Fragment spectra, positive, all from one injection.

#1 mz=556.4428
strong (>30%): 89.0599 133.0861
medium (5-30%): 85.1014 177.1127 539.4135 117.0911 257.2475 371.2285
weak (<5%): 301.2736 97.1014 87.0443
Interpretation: Tentatively Octaethylene glycol monododecyl ether, CCCCCCCCCCCCOCCOCCOCCOCCOCCOCCOCCOCCO or a related isomer (C28H58O9, [M+NH4]+). (p = 0.58). RT 5.8 min.
Candidates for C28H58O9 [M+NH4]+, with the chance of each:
Octaethylene glycol monododecyl ether, CCCCCCCCCCCCOCCOCCOCCOCCOCCOCCOCCOCCO 0.58
something else 0.42
Peak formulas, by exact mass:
371.2285 = C16H35O9+ (loss of C12H27N)
301.2736 = C18H37O3+
257.2475 = C16H33O2+
177.1127 = C8H17O4+
133.0861 = C6H13O3+
117.0911 = C6H13O2+
97.1014 = C7H13+
89.0599 = C4H9O2+
87.0443 = C4H7O2+
85.1014 = C6H13+

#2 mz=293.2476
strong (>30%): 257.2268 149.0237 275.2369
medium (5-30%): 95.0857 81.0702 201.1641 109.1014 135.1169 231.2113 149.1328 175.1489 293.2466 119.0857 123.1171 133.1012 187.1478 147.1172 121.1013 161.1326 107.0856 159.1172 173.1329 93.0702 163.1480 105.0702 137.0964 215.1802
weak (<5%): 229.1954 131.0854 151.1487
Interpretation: Likely formula C19H32O2 ([M+H]+, ion C19H33O2+). (p = 0.87). RT 5.8 min.
Peak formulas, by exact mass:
293.2466 = C19H33O2+ precursor
275.2369 = C19H31O+ (loss of H2O)
257.2268 = C19H29+ (loss of 2 H2O)
231.2113 = C17H27+ (loss of C2H6O2)
229.1954 = C17H25+ (loss of C2H8O2)
215.1802 = C16H23+ (loss of C3H10O2)
175.1489 = C13H19+ (loss of C6H14O2)
163.1480 = C12H19+ (loss of C7H14O2)
161.1326 = C12H17+ (loss of C7H16O2)
159.1172 = C12H15+ (loss of C7H18O2)
151.1487 = C11H19+ (loss of C8H14O2)
149.1328 = C11H17+ (loss of C8H16O2)
147.1172 = C11H15+ (loss of C8H18O2)
137.0964 = C9H13O+ (loss of C10H20O)
135.1169 = C10H15+ (loss of C9H18O2)
133.1012 = C10H13+ (loss of C9H20O2)
131.0854 = C10H11+ (loss of C9H22O2)
123.1171 = C9H15+ (loss of C10H18O2)
121.1013 = C9H13+ (loss of C10H20O2)
119.0857 = C9H11+ (loss of C10H22O2)
109.1014 = C8H13+ (loss of C11H20O2)
107.0856 = C8H11+ (loss of C11H22O2)
105.0702 = C8H9+ (loss of C11H24O2)
95.0857 = C7H11+ (loss of C12H22O2)
93.0702 = C7H9+
81.0702 = C6H9+

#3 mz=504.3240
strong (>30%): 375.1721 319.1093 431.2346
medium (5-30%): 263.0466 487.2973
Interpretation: [M+NH4]+ of C29H43O4P; best candidate, uncertain: CC(C)(C)c1cc2c(c(C(C)(C)C)c1)OP(=O)(O)Oc1c(cc(C(C)(C)C)cc1C(C)(C)C)C2. (p = 0.63). RT 5.8 min.
Candidates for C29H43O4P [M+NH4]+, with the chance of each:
CC(C)(C)c1cc2c(c(C(C)(C)C)c1)OP(=O)(O)Oc1c(cc(C(C)(C)C)cc1C(C)(C)C)C2 0.63
something else 0.37
Peak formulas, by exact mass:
487.2973 = C29H44O4P+ (loss of NH3)
431.2346 = C25H36O4P+ (loss of C4H11N)
375.1721 = C21H28O4P+ (loss of C8H19N)
319.1093 = C17H20O4P+ (loss of C12H27N)
263.0466 = C13H12O4P+

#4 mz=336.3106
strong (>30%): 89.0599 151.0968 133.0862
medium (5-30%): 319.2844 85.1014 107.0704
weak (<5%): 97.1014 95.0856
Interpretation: Likely Triethylene Glycol Monododecyl Ether, CCCCCCCCCCCCOCCOCCOCCO or a close isomer (C18H38O4, [M+NH4]+). (p = 0.72). RT 5.8 min.
Candidates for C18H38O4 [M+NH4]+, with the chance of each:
Triethylene Glycol Monododecyl Ether, CCCCCCCCCCCCOCCOCCOCCO 0.72
2-[2-[2-(10-methylundecoxy)ethoxy]ethoxy]ethanol, CC(C)CCCCCCCCCOCCOCCOCCO 0.06
2-[2-[2-(3-methylundecoxy)ethoxy]ethoxy]ethanol, CCCCCCCCC(C)CCOCCOCCOCCO 0.05
2-[2-[2-(9-methylundecoxy)ethoxy]ethoxy]ethanol, CCC(C)CCCCCCCCOCCOCCOCCO 0.04
2-[2-[2-(5-methylundecoxy)ethoxy]ethoxy]ethanol, CCCCCCC(C)CCCCOCCOCCOCCO 0.03
something else 0.10
Peak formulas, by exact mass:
319.2844 = C18H39O4+ (loss of NH3)
151.0968 = C6H15O4+ (loss of C12H27N)
107.0704 = C4H11O3+
85.1014 = C6H13+

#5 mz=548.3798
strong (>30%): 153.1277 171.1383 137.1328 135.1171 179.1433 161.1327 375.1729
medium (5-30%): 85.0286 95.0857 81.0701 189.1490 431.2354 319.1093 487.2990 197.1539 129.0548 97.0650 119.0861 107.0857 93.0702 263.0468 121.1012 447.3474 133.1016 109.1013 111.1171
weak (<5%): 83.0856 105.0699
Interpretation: Likely formula C28H50O9 ([M+NH4]+, ion C28H54NO9+). (p = 0.98). RT 5.8 min.
Candidates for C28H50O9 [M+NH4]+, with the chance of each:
CCCCCCC=CCC(CC(=O)OC(CCCCCCC)CC(=O)O)OC1OC(C)C(O)C(O)C1O 0.29
CCCCCCC=CCC(CC(=O)O)OC(=O)CC(CCCCCCC)OC1OC(C)C(O)C(O)C1O (in silico) 0.04
something else 0.67
Peak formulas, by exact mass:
197.1539 = C12H21O2+
189.1490 = C10H21O3+
179.1433 = C12H19O+
171.1383 = C10H19O2+
161.1327 = C12H17+
153.1277 = C10H17O+
137.1328 = C10H17+
135.1171 = C10H15+
133.1016 = C10H13+
129.0548 = C6H9O3+
121.1012 = C9H13+
119.0861 = C9H11+
111.1171 = C8H15+
109.1013 = C8H13+
107.0857 = C8H11+
105.0699 = C8H9+
97.0650 = C6H9O+
95.0857 = C7H11+
93.0702 = C7H9+
85.0286 = C4H5O2+
83.0856 = C6H11+
81.0701 = C6H9+

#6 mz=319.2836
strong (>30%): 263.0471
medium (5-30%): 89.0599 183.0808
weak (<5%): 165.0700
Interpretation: The ion is C18H39O4+. This scan alone may not settle the call. Much of the strong signal is not assigned to this ion. RT 5.8 min.

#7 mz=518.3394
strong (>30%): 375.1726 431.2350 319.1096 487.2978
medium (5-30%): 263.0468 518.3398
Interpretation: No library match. Tentative formulas, best first: C30H49NO4P+, score 0.39. Neutral losses: CH5N to 487.2978. RT 5.8 min.

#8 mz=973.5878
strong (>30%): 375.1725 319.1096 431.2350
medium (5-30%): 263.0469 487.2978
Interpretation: Ion formula probably C58H87O8P2+. (p = 0.83). RT 5.9 min.
Candidates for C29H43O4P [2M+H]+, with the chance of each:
CC(C)(C)c1cc2c(c(C(C)(C)C)c1)OP(=O)(O)Oc1c(cc(C(C)(C)C)cc1C(C)(C)C)C2 0.30
something else 0.70
Peak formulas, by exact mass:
431.2350 = C25H36O4P+
375.1725 = C21H28O4P+
319.1096 = C17H20O4P+
263.0469 = C13H12O4P+

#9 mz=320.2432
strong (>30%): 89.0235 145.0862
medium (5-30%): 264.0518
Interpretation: Likely formula C16H30O5 ([M+NH4]+, ion C16H34NO5+). (p = 0.80). RT 5.9 min.
Peak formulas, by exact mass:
145.0862 = C7H13O3+ (loss of C9H21NO2)
89.0235 = C3H5O3+

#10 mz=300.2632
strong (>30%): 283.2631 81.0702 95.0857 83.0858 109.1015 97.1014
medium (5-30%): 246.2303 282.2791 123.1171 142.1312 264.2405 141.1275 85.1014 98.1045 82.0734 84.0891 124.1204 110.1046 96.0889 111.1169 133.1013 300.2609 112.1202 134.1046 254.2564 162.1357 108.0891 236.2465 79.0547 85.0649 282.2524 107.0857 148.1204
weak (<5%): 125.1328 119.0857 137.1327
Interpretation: Ion formula probably C18H35O3+. The selected precursor is its M+1 isotope peak. RT 5.9 min.

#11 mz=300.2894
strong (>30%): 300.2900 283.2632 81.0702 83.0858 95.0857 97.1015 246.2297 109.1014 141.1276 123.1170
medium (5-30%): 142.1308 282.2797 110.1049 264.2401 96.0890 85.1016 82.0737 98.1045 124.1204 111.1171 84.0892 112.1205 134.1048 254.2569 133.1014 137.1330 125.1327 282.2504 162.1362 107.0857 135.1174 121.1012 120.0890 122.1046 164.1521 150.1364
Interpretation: Likely formula C18H37NO2 ([M+H]+, ion C18H38NO2+). (p = 0.74). RT 5.9 min.
Candidates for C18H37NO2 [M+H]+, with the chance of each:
Palmitoylethanolamide, CCCCCCCCCCCCCCCC(=O)NCCO 0.07
2-aminoethyl hexadecanoate, CCCCCCCCCCCCCCCC(=O)OCCN 0.03
something else 0.90
Peak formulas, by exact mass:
300.2900 = C18H38NO2+ precursor
283.2632 = C18H35O2+ (loss of NH3)
282.2797 = C18H36NO+ (loss of H2O)
141.1276 = C9H17O+ (loss of C9H21NO)
137.1330 = C10H17+ (loss of C8H21NO2)
135.1174 = C10H15+ (loss of C8H23NO2)
133.1014 = C10H13+ (loss of C8H25NO2)
125.1327 = C9H17+ (loss of C9H21NO2)
123.1170 = C9H15+ (loss of C9H23NO2)
121.1012 = C9H13+ (loss of C9H25NO2)
111.1171 = C8H15+ (loss of C10H23NO2)
109.1014 = C8H13+ (loss of C10H25NO2)
107.0857 = C8H11+ (loss of C10H27NO2)
97.1015 = C7H13+
95.0857 = C7H11+
85.1016 = C6H13+
83.0858 = C6H11+
81.0702 = C6H9+

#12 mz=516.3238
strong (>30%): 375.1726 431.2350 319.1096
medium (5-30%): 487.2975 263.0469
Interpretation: Ion formula probably C32H42N3O3+. This scan alone may not settle the call. (p = 0.77). RT 5.9 min.
Peak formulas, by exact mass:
487.2975 = C31H39N2O3+ (loss of CH3N)
431.2350 = C27H31N2O3+ (loss of C5H11N)
375.1726 = C23H23N2O3+ (loss of C9H19N)
319.1096 = C19H15N2O3+ (loss of C13H27N)

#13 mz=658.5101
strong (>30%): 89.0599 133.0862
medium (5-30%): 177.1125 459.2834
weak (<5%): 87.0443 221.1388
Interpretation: Likely formula C33H68O11 ([M+NH4]+, ion C33H72NO11+). Likely class: Organooxygen compounds. (p = 0.78). RT 5.9 min.
Candidates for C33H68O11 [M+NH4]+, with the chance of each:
C13-Alcohol-10-ethoxylate, CCCCCCCCCCCCCOCCOCCOCCOCCOCCOCCOCCOCCOCCOCCO 0.23
CCCCCCCCCCCC(C)OCCOCCOCCOCCOCCOCCOCCOCCOCCOCCO 0.20
CC(C)CCCCCCCCCCOCCOCCOCCOCCOCCOCCOCCOCCOCCOCCO 0.05
something else 0.52
Peak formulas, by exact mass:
177.1125 = C8H17O4+
133.0862 = C6H13O3+
89.0599 = C4H9O2+
87.0443 = C4H7O2+

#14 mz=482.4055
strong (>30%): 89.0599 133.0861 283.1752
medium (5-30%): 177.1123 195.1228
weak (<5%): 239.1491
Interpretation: Likely formula C25H52O7 ([M+NH4]+, ion C25H56NO7+). Likely class: Organooxygen compounds. (p = 0.89). RT 6.0 min.
Candidates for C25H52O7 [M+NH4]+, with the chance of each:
CCCCCCCCCCCCCOCCOCCOCCOCCOCCOCCO 0.27
CCCCCCCCCCCC(C)OCCOCCOCCOCCOCCOCCO (in silico) 0.08
something else 0.65
Peak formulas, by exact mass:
283.1752 = C12H27O7+ (loss of C13H29N)
195.1228 = C8H19O5+

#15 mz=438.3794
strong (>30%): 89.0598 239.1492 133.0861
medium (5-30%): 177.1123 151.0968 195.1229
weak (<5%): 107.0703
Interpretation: Likely formula C23H48O6 ([M+NH4]+, ion C23H52NO6+). (p = 0.89). RT 6.0 min.
Candidates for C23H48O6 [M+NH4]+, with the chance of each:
2-[2-[2-[2-(2-tridecoxyethoxy)ethoxy]ethoxy]ethoxy]ethanol, CCCCCCCCCCCCCOCCOCCOCCOCCOCCO 0.20
CCCCCCCCCCCC(C)OCCOCCOCCOCCOCCO (in silico) 0.11
something else 0.69
Peak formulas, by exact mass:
239.1492 = C10H23O6+ (loss of C13H29N)
195.1229 = C8H19O5+
151.0968 = C6H15O4+

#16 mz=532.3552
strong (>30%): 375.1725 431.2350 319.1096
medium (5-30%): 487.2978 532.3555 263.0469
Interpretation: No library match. Tentative formulas, best first: C31H51NO4P+, score 0.39. Neutral losses: C2H7N to 487.2978. RT 6.1 min.

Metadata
Sample origin: Homo sapiens
MS platform: Q Exactive
Study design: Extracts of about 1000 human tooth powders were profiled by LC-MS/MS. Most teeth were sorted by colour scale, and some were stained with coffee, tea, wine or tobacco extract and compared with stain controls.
Clinical group: no disease reported
Method: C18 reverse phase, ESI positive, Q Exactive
Material: tooth powder
Extract: methanol-water (1:1)
Title: phase2 1000 teeth
